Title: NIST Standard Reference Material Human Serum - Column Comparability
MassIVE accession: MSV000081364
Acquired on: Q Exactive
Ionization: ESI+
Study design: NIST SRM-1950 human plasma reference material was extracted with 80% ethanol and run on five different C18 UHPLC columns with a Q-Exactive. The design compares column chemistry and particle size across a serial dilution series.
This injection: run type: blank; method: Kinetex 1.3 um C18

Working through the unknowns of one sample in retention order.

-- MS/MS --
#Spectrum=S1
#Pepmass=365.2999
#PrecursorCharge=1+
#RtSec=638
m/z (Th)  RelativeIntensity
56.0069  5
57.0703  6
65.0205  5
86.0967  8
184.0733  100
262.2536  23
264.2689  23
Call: Unassigned.

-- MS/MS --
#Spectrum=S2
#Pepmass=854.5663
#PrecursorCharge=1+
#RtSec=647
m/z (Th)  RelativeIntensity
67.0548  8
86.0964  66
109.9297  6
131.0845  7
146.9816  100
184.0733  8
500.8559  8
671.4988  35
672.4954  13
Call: Tentatively the lipid PC 40:7 (C48H82NO8P, [M+Na]+). Estimated probability 0.58.
Peak formulas, by exact mass: 146.9816 C2H5NaO4P+; 131.0845 C10H11+; 86.0964 C5H12N+; 67.0548 C5H7+

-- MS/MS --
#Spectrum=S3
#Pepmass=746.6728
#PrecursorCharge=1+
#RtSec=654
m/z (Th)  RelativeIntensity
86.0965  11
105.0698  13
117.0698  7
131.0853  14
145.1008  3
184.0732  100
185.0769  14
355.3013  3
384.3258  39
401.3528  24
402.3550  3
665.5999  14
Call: Not annotated.

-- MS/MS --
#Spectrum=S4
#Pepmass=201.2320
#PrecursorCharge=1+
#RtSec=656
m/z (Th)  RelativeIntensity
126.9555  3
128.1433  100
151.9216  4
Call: Likely formula C12H28N2 ([M+H]+, ion C12H29N2+). Class: Organonitrogen compounds. Estimated probability 0.86.
Peak formulas, by exact mass: 128.1433 C8H18N+ loss of C4H11N

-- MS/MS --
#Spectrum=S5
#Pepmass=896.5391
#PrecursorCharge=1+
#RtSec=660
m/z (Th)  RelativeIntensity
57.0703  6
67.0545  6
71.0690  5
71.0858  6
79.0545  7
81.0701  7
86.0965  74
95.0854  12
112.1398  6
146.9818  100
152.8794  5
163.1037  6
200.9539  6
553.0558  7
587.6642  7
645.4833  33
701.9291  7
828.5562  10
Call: Unassigned.
